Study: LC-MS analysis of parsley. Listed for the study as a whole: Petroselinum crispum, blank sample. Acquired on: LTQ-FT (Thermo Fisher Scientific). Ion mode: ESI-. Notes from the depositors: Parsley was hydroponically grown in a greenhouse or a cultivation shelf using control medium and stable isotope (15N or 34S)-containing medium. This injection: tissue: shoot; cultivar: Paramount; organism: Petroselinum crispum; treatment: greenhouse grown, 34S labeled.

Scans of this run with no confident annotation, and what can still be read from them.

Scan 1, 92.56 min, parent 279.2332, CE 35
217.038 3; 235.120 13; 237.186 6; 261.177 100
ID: Tentative composition C18H31O2-. Possibly formed in the source. Much of the strong signal is not assigned to this ion.

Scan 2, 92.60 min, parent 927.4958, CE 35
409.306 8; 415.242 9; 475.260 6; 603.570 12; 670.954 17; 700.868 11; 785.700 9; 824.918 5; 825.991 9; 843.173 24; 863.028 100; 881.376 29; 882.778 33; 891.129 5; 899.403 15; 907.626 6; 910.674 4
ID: Tentative composition C47H75O18-. This scan alone may not settle the call. Much of the strong signal is not assigned to this ion.

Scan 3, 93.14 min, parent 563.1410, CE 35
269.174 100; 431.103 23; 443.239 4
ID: Ion formula C26H27O14-; adduct and structure open. This scan alone may not settle the call.

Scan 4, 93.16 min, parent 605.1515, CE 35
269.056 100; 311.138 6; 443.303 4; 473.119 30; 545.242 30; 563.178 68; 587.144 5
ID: Tentative composition C28H29O15-. This scan alone may not settle the call. Much of the strong signal is not assigned to this ion.

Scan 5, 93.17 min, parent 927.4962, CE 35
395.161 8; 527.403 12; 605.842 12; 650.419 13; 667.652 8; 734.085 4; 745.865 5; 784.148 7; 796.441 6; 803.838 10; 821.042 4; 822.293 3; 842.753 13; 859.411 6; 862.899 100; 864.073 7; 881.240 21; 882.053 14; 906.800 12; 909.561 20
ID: Tentative composition C47H75O18-. This scan alone may not settle the call. Much of the strong signal is not assigned to this ion.

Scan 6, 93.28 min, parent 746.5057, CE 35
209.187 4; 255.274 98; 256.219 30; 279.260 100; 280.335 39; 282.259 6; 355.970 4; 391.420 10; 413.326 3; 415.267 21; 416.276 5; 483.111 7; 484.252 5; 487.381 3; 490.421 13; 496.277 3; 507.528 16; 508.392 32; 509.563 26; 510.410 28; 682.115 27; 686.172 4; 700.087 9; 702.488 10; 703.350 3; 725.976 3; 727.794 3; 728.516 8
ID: Tentative composition C40H74O10P-. The selected precursor is its M+1 isotope peak.

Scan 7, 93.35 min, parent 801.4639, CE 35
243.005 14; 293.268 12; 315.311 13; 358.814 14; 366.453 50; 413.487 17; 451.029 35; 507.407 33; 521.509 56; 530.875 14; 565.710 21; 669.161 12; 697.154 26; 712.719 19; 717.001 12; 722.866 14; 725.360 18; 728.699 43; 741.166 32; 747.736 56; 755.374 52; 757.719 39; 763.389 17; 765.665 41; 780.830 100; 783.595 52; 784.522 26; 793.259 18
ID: Tentative composition C41H69O15-. This scan alone may not settle the call. Much of the strong signal is not assigned to this ion.

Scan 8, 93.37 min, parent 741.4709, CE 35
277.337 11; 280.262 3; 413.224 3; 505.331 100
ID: No formula scored well. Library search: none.
